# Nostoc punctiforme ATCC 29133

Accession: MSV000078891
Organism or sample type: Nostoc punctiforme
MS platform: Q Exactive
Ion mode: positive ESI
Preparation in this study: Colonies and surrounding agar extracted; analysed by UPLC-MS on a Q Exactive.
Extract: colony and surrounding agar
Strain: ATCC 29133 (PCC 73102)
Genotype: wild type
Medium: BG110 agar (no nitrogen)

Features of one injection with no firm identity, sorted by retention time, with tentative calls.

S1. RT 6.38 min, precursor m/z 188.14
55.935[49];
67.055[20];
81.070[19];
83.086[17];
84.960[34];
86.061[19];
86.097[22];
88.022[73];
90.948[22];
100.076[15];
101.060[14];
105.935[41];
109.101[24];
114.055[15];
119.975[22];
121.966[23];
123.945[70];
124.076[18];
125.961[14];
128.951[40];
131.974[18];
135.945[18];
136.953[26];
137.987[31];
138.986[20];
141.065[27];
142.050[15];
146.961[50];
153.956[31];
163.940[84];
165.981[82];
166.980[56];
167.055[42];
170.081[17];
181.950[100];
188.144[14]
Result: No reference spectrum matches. No formula scored well. Low-mass fragments fit 114.055 C5H8NO2+, 109.101 C8H13+, 101.060 C5H9O2+, 100.076 C5H10NO+, 86.097 C5H12N+, 86.061 C4H8NO+, 83.086 C6H11+, 81.070 C6H9+, 67.055 C5H7+.

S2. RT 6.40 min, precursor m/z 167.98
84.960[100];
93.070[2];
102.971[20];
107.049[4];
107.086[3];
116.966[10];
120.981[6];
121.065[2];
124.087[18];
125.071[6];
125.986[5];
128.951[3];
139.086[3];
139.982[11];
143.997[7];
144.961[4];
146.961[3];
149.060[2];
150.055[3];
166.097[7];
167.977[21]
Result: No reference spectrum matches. No formula scored well.

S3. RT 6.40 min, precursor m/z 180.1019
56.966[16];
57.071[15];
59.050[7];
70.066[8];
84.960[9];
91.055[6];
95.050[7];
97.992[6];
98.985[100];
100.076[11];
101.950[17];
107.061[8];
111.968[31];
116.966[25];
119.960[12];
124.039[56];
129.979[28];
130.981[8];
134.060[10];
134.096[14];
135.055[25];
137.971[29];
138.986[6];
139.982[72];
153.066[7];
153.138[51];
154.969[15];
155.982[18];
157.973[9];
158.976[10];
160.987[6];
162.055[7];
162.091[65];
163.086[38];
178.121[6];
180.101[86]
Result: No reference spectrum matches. No formula scored well. Low-mass fragments fit 134.096 C9H12N+, 124.039 C6H6NO2+, 107.061 C6H7N2+, 100.076 C5H10NO+, 95.050 C6H7O+, 91.055 C7H7+, 70.066 C4H8N+, 59.050 C3H7O+, 57.071 C4H9+.
